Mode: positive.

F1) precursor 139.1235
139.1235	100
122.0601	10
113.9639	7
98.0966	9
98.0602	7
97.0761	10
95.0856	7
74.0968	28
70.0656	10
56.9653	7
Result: Tentative composition C8H15N2+. This spectrum alone may not be enough to confirm it. RT = 2.5 min

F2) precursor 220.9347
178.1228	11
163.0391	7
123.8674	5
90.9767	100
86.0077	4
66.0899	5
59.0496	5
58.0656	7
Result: Reads as inorganic or metal-containing ion. A better scan would help confirm this. RT = 2.5 min

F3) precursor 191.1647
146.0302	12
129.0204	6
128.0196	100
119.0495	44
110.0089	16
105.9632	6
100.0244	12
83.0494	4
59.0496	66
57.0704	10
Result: C10H23O3+; most likely C10H22O3 as [M+H]+. No structure assigned. Some main peaks are unassigned, so the spectrum may be mixed. RT = 2.5 min

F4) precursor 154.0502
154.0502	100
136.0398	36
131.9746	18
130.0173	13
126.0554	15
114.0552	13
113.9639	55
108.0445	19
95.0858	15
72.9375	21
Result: C7H8NO3+; most likely C7H7NO3 as [M+H]+. No structure assigned. RT = 2.5 min

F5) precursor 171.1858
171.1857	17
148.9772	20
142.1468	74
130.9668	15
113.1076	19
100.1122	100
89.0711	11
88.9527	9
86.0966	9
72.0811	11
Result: C10H23N2+; most likely C10H22N2 as [M+H]+. No structure assigned. RT = 2.6 min.
Fragment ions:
- 171.1857 precursor
- 113.1076 C6H13N2+
- 100.1122 C6H14N+
- 86.0966 C5H12N+
- 72.0811 C4H10N+
Ranked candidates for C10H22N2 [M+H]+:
- N,N,N',N'-tetraethylethene-1,2-diamine, CCN(C=CN(CC)CC)CC (0.17)
- other (0.83)

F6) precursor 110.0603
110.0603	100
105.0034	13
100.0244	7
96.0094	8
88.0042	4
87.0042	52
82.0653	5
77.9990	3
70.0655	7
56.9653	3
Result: Composition C6H8NO+; not identified further. A better scan would help confirm this. RT = 2.6 min

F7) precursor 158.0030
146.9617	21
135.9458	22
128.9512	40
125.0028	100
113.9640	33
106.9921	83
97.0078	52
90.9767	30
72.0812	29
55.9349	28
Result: Unassigned. RT = 2.6 min

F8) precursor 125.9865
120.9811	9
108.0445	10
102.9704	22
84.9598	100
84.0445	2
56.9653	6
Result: Likely calcium adduct ion: CaC3H4NO2+. RT = 2.6 min

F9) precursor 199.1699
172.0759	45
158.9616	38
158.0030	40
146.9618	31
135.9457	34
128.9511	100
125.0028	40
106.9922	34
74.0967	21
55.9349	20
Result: C12H23O2+; most likely C12H22O2 as [M+H]+. No structure assigned. Some main peaks are unassigned, so the spectrum may be mixed. RT = 2.6 min

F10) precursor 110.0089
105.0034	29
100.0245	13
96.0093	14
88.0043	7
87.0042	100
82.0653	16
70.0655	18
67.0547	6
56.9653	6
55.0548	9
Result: Likely magnesium adduct ion: MgC3H4NO2+. RT = 2.6 min

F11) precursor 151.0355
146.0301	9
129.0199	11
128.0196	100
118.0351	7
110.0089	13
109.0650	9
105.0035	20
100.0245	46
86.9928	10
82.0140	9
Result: Likely magnesium adduct ion: MgC5H7N2O2+. RT = 2.6 min

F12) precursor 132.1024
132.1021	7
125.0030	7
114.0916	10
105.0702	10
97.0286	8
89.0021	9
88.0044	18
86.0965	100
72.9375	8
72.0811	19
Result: C6H14NO2+; most likely C6H13NO2 as [M+H]+. No structure assigned. Class: Carboxylic acids and derivatives. A better scan would help confirm this. RT = 2.6 min.
Fragment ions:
- 132.1021 precursor
- 114.0916 C6H12NO+
- 86.0965 C5H12N+
- 72.0811 C4H10N+
Ranked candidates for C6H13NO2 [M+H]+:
- Leucine, CC(C)CC(N)C(=O)O (0.45)
- Isoleucine, CCC(C)C(N)C(=O)O (0.07)
- Norleucine, CCCCC(N)C(=O)O (0.03)
- other (0.45)

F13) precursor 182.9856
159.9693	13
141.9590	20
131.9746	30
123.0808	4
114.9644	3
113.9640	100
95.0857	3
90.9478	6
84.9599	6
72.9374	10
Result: Reads as inorganic or metal-containing ion. RT = 2.7 min

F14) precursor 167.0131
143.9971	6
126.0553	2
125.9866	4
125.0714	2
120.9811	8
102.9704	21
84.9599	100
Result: Reads as inorganic or metal-containing ion. RT = 2.7 min

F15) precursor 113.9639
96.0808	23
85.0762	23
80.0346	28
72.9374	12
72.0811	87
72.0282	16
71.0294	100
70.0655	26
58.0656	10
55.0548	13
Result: No confident match or formula. RT = 2.7 min

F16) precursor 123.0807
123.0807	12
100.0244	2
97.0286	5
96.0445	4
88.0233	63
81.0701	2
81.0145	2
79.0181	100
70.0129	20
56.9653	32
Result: C8H11O+; most likely C8H10O as [M+H]+. No structure assigned. Some main peaks are unassigned, so the spectrum may be mixed. RT = 2.7 min

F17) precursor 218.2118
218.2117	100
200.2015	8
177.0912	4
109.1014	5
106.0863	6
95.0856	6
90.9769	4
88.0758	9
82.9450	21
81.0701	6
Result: Composition C12H28NO2+; not identified further. RT = 2.7 min.
Fragment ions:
- 218.2117 precursor
- 200.2015 C12H26NO+
- 109.1014 C8H13+
- 95.0856 C7H11+
- 81.0701 C6H9+

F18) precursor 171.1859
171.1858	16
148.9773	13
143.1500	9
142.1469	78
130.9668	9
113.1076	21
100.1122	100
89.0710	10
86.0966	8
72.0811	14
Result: C10H23N2+; most likely C10H22N2 as [M+H]+. No structure assigned. RT = 2.7 min.
Fragment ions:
- 171.1858 precursor
- 113.1076 C6H13N2+
- 100.1122 C6H14N+
- 86.0966 C5H12N+
- 72.0811 C4H10N+
Ranked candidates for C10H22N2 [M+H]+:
- N,N,N',N'-tetraethylethene-1,2-diamine, CCN(C=CN(CC)CC)CC (0.17)
- other (0.83)

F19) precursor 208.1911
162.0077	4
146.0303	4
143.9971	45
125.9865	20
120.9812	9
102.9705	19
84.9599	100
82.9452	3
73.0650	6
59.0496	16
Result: Tentative composition C10H26NO3+. This spectrum alone may not be enough to confirm it. Some main peaks are unassigned, so the spectrum may be mixed. RT = 2.7 min

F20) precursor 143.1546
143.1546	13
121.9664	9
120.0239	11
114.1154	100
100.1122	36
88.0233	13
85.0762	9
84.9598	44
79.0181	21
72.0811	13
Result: C8H19N2+; most likely C8H18N2 as [M+H]+. No structure assigned. RT = 2.8 min.
Fragment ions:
- 143.1546 precursor
- 100.1122 C6H14N+
- 85.0762 C4H9N2+
- 72.0811 C4H10N+

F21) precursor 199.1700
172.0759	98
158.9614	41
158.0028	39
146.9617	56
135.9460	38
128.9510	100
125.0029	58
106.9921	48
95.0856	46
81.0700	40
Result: C12H23O2+; most likely C12H22O2 as [M+H]+. No structure assigned. Some main peaks are unassigned, so the spectrum may be mixed. RT = 2.8 min

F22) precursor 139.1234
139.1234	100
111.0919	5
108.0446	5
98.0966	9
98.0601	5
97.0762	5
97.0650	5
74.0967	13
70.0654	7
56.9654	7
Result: Tentative composition C8H15N2+. This spectrum alone may not be enough to confirm it. RT = 2.8 min

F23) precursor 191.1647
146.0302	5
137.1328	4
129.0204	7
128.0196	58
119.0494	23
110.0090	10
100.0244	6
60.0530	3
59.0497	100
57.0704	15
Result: C10H23O3+; most likely C10H22O3 as [M+H]+. No structure assigned. Class: Organooxygen compounds. RT = 2.8 min.
Fragment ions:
- 137.1328 C10H17+
- 59.0497 C3H7O+
- 57.0704 C4H9+
Ranked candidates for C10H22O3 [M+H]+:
- 1-(1-butoxypropan-2-yloxy)propan-2-ol, CCCCOCC(C)OCC(C)O (0.27)
- 2-(2-butoxypropoxy)propan-1-ol, CCCCOC(C)COC(C)CO (0.05)
- 3-(3-butoxypropoxy)propan-1-ol, CCCCOCCCOCCCO (in silico) (0.03)
- 1-(2-butoxypropoxy)propan-2-ol, CCCCOC(C)COCC(C)O (0.03)
- other (0.62)

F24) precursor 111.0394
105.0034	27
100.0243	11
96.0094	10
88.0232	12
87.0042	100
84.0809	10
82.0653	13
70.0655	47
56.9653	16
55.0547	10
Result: Not annotated. RT = 2.9 min

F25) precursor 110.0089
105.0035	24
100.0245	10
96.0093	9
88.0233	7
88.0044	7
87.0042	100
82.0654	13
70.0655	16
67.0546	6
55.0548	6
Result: Likely magnesium adduct ion: MgC3H4NO2+. RT = 2.9 min

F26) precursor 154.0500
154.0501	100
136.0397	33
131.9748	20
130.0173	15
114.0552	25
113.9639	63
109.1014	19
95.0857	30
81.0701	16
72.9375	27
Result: C7H8NO3+; most likely C7H7NO3 as [M+H]+. No structure assigned. RT = 2.9 min

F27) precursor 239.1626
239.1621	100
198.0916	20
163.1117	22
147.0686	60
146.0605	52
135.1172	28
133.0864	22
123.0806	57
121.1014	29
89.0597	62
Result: Low-mass fragments fit 163.1117 C11H15O+, 135.1172 C10H15+, 133.0864 C6H13O3+, 123.0806 C8H11O+, 121.1014 C9H13+, 89.0597 C4H9O2+. Commonly read as 133.0864 (polyethylene glycol unit), 89.0597 (polyethylene glycol unit), though other structures fit. RT = 2.9 min

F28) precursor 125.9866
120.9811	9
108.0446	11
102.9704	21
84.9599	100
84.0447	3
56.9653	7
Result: Likely calcium adduct ion: CaC3H4NO2+. RT = 2.9 min

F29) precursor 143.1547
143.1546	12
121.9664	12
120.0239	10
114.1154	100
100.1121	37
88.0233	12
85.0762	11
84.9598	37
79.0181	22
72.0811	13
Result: C8H19N2+; most likely C8H18N2 as [M+H]+. No structure assigned. RT = 3.0 min.
Fragment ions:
- 143.1546 precursor
- 100.1121 C6H14N+
- 85.0762 C4H9N2+
- 72.0811 C4H10N+

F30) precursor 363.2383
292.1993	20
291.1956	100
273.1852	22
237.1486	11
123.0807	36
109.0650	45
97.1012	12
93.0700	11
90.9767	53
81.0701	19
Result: C18H35O7+; most likely C18H34O7 as [M+H]+. No structure assigned. RT = 3.0 min.
Fragment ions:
- 291.1956 C18H27O3+
- 273.1852 C18H25O2+
- 123.0807 C8H11O+
- 109.0650 C7H9O+
- 97.1012 C7H13+
- 93.0700 C7H9+
- 81.0701 C6H9+

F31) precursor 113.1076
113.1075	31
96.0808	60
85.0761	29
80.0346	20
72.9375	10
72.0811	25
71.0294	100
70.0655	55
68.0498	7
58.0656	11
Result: C6H13N2+; most likely C6H12N2 as [M+H]+. No structure assigned. RT = 3.0 min.
Fragment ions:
- 113.1075 precursor
- 96.0808 C6H10N+
- 85.0761 C4H9N2+
- 72.0811 C4H10N+
- 70.0655 C4H8N+
- 68.0498 C4H6N+
- 58.0656 C3H8N+

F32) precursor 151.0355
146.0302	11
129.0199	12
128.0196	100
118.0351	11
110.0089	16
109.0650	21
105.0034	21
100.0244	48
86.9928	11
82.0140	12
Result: Likely magnesium adduct ion: MgC5H7N2O2+. RT = 3.0 min

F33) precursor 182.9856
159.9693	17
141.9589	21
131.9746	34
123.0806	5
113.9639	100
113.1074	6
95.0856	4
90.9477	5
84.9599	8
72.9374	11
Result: Reads as inorganic or metal-containing ion. RT = 3.0 min

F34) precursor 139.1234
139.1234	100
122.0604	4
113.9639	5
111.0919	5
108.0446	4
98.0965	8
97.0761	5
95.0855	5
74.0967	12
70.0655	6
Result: Tentative composition C8H15N2+. A better scan would help confirm this. RT = 3.0 min.
Fragment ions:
- 139.1234 precursor
- 111.0919 C6H11N2+
- 98.0965 C6H12N+
- 97.0761 C5H9N2+
- 95.0855 C7H11+
- 74.0967 C4H12N+
- 70.0655 C4H8N+

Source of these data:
Acquired on: Q Exactive
Study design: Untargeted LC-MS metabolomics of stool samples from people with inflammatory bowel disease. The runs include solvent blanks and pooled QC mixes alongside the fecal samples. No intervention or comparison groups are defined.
Run type: blank
Project: IBD Stool Samples Metabolomics
